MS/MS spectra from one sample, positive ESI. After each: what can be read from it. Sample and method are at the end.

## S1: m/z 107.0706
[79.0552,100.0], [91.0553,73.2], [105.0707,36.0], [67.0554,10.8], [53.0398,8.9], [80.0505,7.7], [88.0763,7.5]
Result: No annotation. RT = 2.5 min

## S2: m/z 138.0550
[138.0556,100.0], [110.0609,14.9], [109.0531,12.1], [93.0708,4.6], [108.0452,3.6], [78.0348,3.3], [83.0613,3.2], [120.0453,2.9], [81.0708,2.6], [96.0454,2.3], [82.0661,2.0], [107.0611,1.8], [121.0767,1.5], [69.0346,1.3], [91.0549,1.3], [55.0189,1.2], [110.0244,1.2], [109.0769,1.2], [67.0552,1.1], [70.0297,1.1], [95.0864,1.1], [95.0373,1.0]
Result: Low-mass fragments fit 110.0609 C6H8NO+, 110.0244 C5H4NO2+, 108.0452 C6H6NO+, 96.0454 C5H6NO+, 91.0549 C7H7+, 82.0661 C5H8N+, 78.0348 C5H4N+, 70.0297 C3H4NO+, 67.0552 C5H7+. RT = 2.5 min

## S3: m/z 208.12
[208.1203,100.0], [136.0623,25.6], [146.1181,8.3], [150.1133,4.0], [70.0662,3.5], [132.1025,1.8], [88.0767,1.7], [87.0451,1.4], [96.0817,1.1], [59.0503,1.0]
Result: Low-mass fragments fit 150.1133 C6H16NO3+, 146.1181 C7H16NO2+, 136.0623 C5H6N5+, 132.1025 C6H14NO2+, 88.0767 C4H10NO+, 87.0451 C4H7O2+. RT = 2.6 min

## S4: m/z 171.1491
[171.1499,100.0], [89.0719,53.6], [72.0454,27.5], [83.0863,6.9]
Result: Low-mass fragments fit 89.0719 C3H9N2O+, 83.0863 C6H11+, 72.0454 C3H6NO+. RT = 2.6 min

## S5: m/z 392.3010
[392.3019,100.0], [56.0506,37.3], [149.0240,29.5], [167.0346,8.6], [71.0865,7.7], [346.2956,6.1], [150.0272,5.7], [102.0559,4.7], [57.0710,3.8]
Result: Low-mass fragments fit 102.0559 C4H8NO2+, 71.0865 C5H11+. RT = 2.6 min

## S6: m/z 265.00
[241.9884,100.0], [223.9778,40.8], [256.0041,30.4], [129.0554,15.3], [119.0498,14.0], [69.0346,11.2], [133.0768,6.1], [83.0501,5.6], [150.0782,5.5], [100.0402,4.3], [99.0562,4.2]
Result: Not annotated. RT = 2.6 min

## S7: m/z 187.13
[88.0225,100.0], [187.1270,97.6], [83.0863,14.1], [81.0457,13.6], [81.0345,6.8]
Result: No confident match or formula. RT = 2.6 min

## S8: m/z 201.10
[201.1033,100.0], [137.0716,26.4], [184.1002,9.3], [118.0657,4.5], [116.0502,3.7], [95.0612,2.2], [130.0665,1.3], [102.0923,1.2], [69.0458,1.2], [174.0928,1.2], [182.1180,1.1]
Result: Low-mass fragments fit 137.0716 C7H9N2O+, 118.0657 C8H8N+, 95.0612 C5H7N2+. RT = 2.6 min

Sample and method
Organism or sample type: Microbacterium_sp
Acquired on: Q Exactive
Preparation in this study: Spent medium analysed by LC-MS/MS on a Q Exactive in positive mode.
Sample: material: spent medium; method: Q Exactive, positive mode, LC-MS/MS; strain: URHA0036; treatment: bacterial isolate incubation in plant exudates
Project: Avena isolates exudates uptake
Keywords: Avena, isolates, exudates, uptake
Accession: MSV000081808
